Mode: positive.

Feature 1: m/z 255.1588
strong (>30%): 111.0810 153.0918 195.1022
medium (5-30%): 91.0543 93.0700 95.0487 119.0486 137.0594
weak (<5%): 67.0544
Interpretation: Low-mass fragments fit 111.0810 C7H11O+, 93.0700 C7H9+, 91.0543 C7H7+. It comes off at 3.7 min.

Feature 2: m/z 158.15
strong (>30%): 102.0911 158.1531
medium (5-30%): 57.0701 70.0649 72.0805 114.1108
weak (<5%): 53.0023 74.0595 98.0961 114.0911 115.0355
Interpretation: Not annotated. It comes off at 3.7 min.

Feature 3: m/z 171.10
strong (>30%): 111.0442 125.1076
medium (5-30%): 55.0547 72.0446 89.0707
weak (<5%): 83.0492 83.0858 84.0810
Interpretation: Low-mass fragments fit 125.1076 C7H13N2+, 111.0442 C6H7O2+. It comes off at 3.7 min.

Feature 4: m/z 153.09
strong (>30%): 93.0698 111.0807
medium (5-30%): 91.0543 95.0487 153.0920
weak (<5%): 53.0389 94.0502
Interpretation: Low-mass fragments fit 111.0807 C7H11O+, 93.0698 C7H9+, 91.0543 C7H7+. It comes off at 3.7 min.

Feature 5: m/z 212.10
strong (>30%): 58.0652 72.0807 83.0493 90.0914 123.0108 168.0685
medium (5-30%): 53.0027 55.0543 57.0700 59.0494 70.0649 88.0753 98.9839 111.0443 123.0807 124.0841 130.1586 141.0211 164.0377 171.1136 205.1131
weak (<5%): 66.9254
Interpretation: Low-mass fragments fit 90.0914 C4H12NO+, 88.0753 C4H10NO+, 83.0493 C5H7O+, 72.0807 C4H10N+, 70.0649 C4H8N+, 59.0494 C3H7O+, 58.0652 C3H8N+, 57.0700 C4H9+, 55.0543 C4H7+. It comes off at 3.7 min.

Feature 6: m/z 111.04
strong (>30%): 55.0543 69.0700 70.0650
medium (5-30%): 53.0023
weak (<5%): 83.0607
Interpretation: Low-mass fragments fit 55.0543 C4H7+. It comes off at 3.7 min.

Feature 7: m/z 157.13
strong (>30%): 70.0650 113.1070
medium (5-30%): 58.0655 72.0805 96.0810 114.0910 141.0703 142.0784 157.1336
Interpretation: Low-mass fragments fit 113.1070 C6H13N2+. It comes off at 3.7 min.

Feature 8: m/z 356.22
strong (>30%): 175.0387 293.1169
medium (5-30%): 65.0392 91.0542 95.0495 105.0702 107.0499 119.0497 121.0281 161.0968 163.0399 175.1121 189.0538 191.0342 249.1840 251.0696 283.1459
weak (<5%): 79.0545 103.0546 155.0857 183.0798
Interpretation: Low-mass fragments fit 121.0281 C7H5O2+, 105.0702 C8H9+, 95.0495 C6H7O+, 91.0542 C7H7+, 65.0392 C5H5+. It comes off at 3.7 min.

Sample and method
Organism or sample type: Homo sapiens
MS platform: Q Exactive
This injection: method: pHILIC, Q Exactive, positive mode MS/MS; material: urine; smoking: NonSmoker; extract: chloroform/methanol/water (1:3:1); clinical group: resistant hypertension patients
Data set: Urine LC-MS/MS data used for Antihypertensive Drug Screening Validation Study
